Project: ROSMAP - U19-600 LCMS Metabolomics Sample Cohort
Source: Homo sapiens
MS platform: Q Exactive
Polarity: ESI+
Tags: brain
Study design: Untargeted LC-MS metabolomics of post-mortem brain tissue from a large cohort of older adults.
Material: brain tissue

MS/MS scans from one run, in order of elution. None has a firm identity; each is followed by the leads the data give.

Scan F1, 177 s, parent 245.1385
1) 67.0550 Th, 103 C5H7+ loss of C7H14O5
2) 81.0706 Th, 200 C6H9+ loss of C6H12O5
3) 83.0861 Th, 103 C6H11+ loss of C6H10O5
4) 95.0861 Th, 118 C7H11+ loss of C5H10O5
5) 97.0654 Th, 68 C6H9O+ loss of C6H12O4
6) 97.1016 Th, 262 C7H13+ loss of C5H8O5
7) 101.0601 Th, 85 C5H9O2+ loss of C7H12O3
8) 107.0860 Th, 184 C8H11+ loss of C4H10O5
9) 109.0652 Th, 846 C7H9O+ loss of C5H12O4
10) 113.0601 Th, 70 C6H9O2+ loss of C6H12O3
11) 121.1012 Th, 119 C9H13+ loss of C3H8O5
12) 123.0807 Th, 229 C8H11O+ loss of C4H10O4
13) 124.0872 Th, 999
14) 125.0962 Th, 380 C8H13O+ loss of C4H8O4
15) 127.0755 Th, 74 C7H11O2+ loss of C5H10O3
16) 130.1229 Th, 125
17) 135.0804 Th, 167 C9H11O+ loss of C3H10O4
18) 141.0911 Th, 161 C8H13O2+ loss of C4H8O3
19) 169.0861 Th, 737 C9H13O3+ loss of C3H8O2
20) 171.1014 Th, 136 C9H15O3+ loss of C3H6O2
21) 183.1017 Th, 120 C10H15O3+ loss of C2H6O2
22) 189.1122 Th, 206 C9H17O4+ loss of C3H4O
23) 193.1225 Th, 175
24) 198.1855 Th, 624
25) 199.1888 Th, 168
26) 227.1284 Th, 149 C12H19O4+ loss of H2O
27) 228.1319 Th, 75
28) 245.1388 Th, 195 precursor
Which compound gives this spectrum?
Tentative composition C12H21O5+. Confidence 0.79.

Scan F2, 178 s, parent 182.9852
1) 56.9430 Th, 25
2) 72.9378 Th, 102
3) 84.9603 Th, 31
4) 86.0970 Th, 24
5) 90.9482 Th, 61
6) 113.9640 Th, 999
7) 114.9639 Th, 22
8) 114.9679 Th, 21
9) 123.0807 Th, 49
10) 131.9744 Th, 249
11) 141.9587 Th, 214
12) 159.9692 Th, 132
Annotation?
Likely inorganic or metal-containing ion. Confidence 0.80.

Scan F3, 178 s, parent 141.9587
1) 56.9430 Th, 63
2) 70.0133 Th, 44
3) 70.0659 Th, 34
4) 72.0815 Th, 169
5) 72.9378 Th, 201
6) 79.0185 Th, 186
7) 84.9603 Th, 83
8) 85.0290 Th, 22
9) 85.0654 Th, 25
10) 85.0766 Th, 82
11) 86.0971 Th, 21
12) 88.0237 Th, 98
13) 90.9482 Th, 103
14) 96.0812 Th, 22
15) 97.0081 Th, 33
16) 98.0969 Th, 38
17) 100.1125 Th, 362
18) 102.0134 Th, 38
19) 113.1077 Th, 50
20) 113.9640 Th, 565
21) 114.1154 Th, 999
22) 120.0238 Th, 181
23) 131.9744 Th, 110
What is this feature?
Probably not a sample metabolite as such: iron adduct ion, FeC3H4NO2+. This scan alone may not settle the call. Confidence 0.95.

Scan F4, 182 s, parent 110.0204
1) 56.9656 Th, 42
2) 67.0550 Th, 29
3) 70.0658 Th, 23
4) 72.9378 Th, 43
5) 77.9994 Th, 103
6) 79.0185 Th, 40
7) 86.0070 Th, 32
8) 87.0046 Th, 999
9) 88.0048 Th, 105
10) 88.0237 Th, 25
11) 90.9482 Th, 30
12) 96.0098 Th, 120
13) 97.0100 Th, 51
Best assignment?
Probably not a sample metabolite as such: magnesium adduct ion, MgC2H4N3O+. This scan alone may not settle the call. Confidence 0.89.

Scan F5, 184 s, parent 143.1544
1) 55.0551 Th, 30
2) 56.9656 Th, 23
3) 58.0659 Th, 25
4) 62.9298 Th, 47
5) 70.0133 Th, 33
6) 71.0498 Th, 22
7) 72.0815 Th, 198 C4H10N+ loss of C4H9N
8) 74.0971 Th, 21
9) 79.0185 Th, 170
10) 84.9603 Th, 408
11) 85.0766 Th, 104 C4H9N2+ loss of C4H10
12) 86.0970 Th, 29
13) 88.0237 Th, 65
14) 97.0081 Th, 30
15) 98.0969 Th, 59 C6H12N+ loss of C2H7N
16) 100.1125 Th, 537 C6H14N+ loss of C2H5N
17) 101.1159 Th, 30
18) 102.0135 Th, 34
19) 102.9707 Th, 70
20) 103.9560 Th, 94
21) 113.1076 Th, 34
22) 114.1155 Th, 999
23) 115.1188 Th, 67
24) 120.0238 Th, 185
25) 120.9810 Th, 20
26) 121.9664 Th, 324
27) 122.0195 Th, 72
28) 143.1544 Th, 155 precursor
Which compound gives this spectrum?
Ion C8H19N2+, likely [M+H]+ of C8H18N2; structure open. Confidence 0.74.

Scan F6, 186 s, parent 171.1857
1) 55.0550 Th, 40 C4H7+ loss of C6H16N2
2) 67.0549 Th, 403 C5H7+ loss of C5H16N2
3) 72.0451 Th, 55
4) 72.0814 Th, 134 C4H10N+ loss of C6H13N
5) 81.0705 Th, 59 C6H9+ loss of C4H14N2
6) 83.0861 Th, 63 C6H11+ loss of C4H12N2
7) 86.0970 Th, 85 C5H12N+ loss of C5H11N
8) 89.0715 Th, 73
9) 89.9404 Th, 59
10) 95.0860 Th, 68
11) 100.1125 Th, 999 C6H14N+ loss of C4H9N
12) 101.1158 Th, 74
13) 107.9508 Th, 66
14) 109.1015 Th, 890
15) 110.1048 Th, 48
16) 111.0808 Th, 55
17) 113.1076 Th, 266 C6H13N2+ loss of C4H10
18) 119.0858 Th, 75
19) 125.9610 Th, 40
20) 128.1434 Th, 56 C8H18N+ loss of C2H5N
21) 130.9666 Th, 229
22) 137.0961 Th, 51
23) 142.1465 Th, 997
24) 143.1497 Th, 91
25) 148.9770 Th, 253
26) 149.9403 Th, 45
27) 155.1066 Th, 165
28) 171.1855 Th, 191 precursor
Annotation?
Ion C10H23N2+, likely [M+H]+ of C10H22N2; structure open. Confidence 0.84.

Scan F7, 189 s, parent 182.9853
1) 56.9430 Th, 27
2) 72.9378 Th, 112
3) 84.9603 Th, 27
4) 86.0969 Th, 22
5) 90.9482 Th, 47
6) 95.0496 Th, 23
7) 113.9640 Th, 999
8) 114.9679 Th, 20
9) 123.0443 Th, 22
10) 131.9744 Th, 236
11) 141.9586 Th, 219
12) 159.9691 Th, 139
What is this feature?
Likely inorganic or metal-containing ion. Confidence 0.80.

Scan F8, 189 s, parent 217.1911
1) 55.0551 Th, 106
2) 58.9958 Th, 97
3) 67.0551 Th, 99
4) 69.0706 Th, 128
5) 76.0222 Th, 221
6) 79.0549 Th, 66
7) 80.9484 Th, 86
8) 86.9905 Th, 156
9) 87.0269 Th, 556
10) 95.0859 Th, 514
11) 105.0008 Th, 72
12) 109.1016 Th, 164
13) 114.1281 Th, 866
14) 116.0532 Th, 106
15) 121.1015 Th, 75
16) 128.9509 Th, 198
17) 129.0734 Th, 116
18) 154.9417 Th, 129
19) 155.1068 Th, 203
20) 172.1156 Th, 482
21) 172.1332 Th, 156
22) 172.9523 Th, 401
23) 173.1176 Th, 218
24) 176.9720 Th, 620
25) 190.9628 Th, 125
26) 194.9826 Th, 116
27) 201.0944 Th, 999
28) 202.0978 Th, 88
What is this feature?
Tentative composition C11H25N2O2+. This ion alone may not settle the call. Much of the strong signal is not assigned to this ion.

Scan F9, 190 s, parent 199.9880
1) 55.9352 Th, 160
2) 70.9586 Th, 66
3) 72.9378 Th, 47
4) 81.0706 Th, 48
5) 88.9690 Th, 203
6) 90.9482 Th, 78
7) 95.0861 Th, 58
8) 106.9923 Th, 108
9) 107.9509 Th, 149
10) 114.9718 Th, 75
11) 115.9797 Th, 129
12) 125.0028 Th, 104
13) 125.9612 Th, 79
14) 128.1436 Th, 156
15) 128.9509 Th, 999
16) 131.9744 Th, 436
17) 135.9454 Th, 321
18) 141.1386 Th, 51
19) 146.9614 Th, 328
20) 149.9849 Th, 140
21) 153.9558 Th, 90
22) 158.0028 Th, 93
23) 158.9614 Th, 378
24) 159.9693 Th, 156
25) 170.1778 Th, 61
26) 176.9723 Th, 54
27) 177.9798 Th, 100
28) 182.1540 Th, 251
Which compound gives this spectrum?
Likely inorganic or metal-containing ion. Confidence 0.80.

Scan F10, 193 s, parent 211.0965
1) 105.0338 Th, 593 C7H5O+ benzoyl
2) 106.0372 Th, 50
3) 149.0597 Th, 999 C9H9O2+ (*CCOC(=O)c1ccccc1)
4) 150.0630 Th, 103
What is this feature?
Likely 2-(2-Hydroxyethoxy)ethyl benzoate, O=C(OCCOCCO)c1ccccc1 (C11H14O4, [M+H]+). Likely class: Benzene and substituted derivatives. Confidence 0.76.
Possible structures for C11H14O4 [M+H]+ (probability): 2-(2-Hydroxyethoxy)ethyl benzoate, O=C(OCCOCCO)c1ccccc1 (76%) | something else (24%)

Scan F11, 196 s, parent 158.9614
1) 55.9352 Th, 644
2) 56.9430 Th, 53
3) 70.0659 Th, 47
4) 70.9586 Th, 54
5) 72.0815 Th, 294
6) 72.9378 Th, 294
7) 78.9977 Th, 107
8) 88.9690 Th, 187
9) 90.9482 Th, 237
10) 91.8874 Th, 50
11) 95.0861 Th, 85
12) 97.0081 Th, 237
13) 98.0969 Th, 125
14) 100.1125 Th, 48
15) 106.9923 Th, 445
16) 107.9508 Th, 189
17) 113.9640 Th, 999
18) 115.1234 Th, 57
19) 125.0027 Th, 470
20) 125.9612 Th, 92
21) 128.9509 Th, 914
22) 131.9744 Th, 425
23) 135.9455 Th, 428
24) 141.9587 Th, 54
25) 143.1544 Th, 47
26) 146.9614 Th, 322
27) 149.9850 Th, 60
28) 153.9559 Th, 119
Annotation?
Likely inorganic or metal-containing ion. Confidence 0.80.

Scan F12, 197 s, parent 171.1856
1) 55.0551 Th, 39
2) 67.0549 Th, 381 C5H7+ loss of C5H16N2
3) 72.0815 Th, 124 C4H10N+ loss of C6H13N
4) 81.0705 Th, 45 C6H9+ loss of C4H14N2
5) 83.0862 Th, 56 C6H11+ loss of C4H12N2
6) 86.0970 Th, 89 C5H12N+ loss of C5H11N
7) 89.0715 Th, 42
8) 89.9404 Th, 41
9) 100.1125 Th, 975 C6H14N+ loss of C4H9N
10) 101.1158 Th, 58
11) 107.9507 Th, 45
12) 109.1015 Th, 739
13) 110.1049 Th, 50
14) 111.0808 Th, 51
15) 113.1077 Th, 281 C6H13N2+ loss of C4H10
16) 119.0859 Th, 52
17) 125.9612 Th, 44
18) 128.1435 Th, 53 C8H18N+ loss of C2H5N
19) 130.9665 Th, 154
20) 137.0963 Th, 41
21) 141.1388 Th, 38
22) 142.1465 Th, 999
23) 143.1496 Th, 102
24) 148.9770 Th, 171
25) 149.9402 Th, 37
26) 150.0143 Th, 44
27) 155.1066 Th, 120
28) 171.1855 Th, 206 precursor
Annotation?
Ion C10H23N2+, likely [M+H]+ of C10H22N2; structure open. Confidence 0.84.

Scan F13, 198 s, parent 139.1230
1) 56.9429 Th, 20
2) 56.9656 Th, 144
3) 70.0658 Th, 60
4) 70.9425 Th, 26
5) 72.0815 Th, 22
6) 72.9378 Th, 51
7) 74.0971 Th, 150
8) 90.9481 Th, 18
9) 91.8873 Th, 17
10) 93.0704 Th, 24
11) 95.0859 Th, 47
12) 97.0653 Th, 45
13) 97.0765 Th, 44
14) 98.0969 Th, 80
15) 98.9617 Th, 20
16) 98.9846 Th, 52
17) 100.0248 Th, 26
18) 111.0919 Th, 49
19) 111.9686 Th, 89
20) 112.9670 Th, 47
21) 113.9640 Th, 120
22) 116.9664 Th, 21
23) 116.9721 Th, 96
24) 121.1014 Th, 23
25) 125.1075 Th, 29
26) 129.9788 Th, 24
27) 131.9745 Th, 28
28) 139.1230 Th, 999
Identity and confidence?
Tentative composition C8H15N2+. The call may need more than this one scan.

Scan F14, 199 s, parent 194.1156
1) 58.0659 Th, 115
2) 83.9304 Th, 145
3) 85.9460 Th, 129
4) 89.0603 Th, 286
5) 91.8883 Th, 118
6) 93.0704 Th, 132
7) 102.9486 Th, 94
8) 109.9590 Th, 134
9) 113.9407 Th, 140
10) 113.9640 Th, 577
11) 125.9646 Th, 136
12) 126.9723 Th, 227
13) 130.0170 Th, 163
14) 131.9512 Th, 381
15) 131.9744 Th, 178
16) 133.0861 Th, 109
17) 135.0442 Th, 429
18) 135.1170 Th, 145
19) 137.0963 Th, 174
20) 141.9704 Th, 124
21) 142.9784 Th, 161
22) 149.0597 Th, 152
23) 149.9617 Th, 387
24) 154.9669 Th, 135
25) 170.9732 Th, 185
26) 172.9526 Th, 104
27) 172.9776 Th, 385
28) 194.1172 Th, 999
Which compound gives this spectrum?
Likely inorganic or metal-containing ion. This scan alone may not settle the call. Confidence 0.78.

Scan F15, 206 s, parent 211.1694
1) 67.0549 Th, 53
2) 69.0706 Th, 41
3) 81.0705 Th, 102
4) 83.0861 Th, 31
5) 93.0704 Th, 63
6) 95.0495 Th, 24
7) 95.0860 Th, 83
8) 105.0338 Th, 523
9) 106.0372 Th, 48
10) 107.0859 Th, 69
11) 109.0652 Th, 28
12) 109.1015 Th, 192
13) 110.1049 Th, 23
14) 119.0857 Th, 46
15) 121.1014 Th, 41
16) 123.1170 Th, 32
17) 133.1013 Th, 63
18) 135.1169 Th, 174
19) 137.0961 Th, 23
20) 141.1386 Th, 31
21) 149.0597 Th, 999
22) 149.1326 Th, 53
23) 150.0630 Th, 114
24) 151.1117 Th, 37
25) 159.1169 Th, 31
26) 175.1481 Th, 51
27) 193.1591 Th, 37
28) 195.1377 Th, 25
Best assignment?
Ion C13H23O2+, likely [M+H]+ of C13H22O2; structure open. Much of the strong signal is not assigned to this ion.
